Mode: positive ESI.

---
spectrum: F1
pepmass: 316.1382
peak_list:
  188.070: 100  # C11H10NO2+
  159.092: 63  # C10H11N2+
  146.059: 56  # C9H8NO+
  130.064: 47  # C9H8N+
  170.060: 39  # C11H8NO+
  144.080: 24  # C10H10N+
  132.080: 18  # C9H10N+
  225.103: 14  # C14H13N2O+ loss of CH5N3O2
  120.082: 12
  187.079: 11
  169.075: 10  # C11H9N2+
  189.075: 10
  147.063: 10
  118.064: 10  # C8H8N+
  139.050: 9  # C6H7N2O2+
  136.074: 9  # C8H10NO+
  208.166: 9
  286.085: 8
  198.094: 7
  195.086: 7  # C8H11N4O2+
  197.066: 7  # C7H9N4O3+
  75.961: 7
Call: Best ion formula, uncertain: C15H18N5O3+. Estimated probability 0.56. Observed at 19.1 min.
Chance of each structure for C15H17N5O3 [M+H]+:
  CCOC(=O)C(Cc1c[nH]c2ccccc12)NC(=O)CN=[N+]=[N-]: 20%
  something else: 80%

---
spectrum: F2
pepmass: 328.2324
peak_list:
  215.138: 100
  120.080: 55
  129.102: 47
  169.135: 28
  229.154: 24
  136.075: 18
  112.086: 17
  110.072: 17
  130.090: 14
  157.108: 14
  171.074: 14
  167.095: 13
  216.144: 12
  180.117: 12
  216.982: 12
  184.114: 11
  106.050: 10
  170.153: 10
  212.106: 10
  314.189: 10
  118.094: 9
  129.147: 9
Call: Best ion formula, uncertain: C14H34NO7+. The call may need more than this one scan. Observed at 15.6 min.

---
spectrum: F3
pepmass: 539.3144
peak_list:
  132.102: 100  # C6H14NO2+
  120.080: 46
  136.075: 46  # C8H10NO+
  246.181: 43  # C11H24N3O3+
  260.155: 37
  229.154: 35  # C11H21N2O3+
  277.156: 27
  199.181: 26  # C11H23N2O+
  215.138: 25  # C10H19N2O3+
  216.099: 24
  201.123: 23  # C9H17N2O3+
  110.072: 22
  129.101: 21  # C6H13N2O+
  159.076: 20  # C6H11N2O3+
  272.131: 19
  189.089: 19
  307.175: 19
  197.127: 19  # C10H17N2O2+
  245.185: 19  # C12H25N2O3+
  171.077: 18  # C7H11N2O3+
  199.107: 18  # C9H15N2O3+
  244.095: 18
Call: Best ion formula, uncertain: C25H43N6O7+. The call may need more than this one scan. Estimated probability 0.58. Observed at 16.4 min.

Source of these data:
Organism: Homo sapiens
Instrument: maXis
Clinical group: cystic fibrosis
Material: sputum
Method: maXis instrument, HPLC
Data set: CF sputum HPLC CF v non-CF maxis
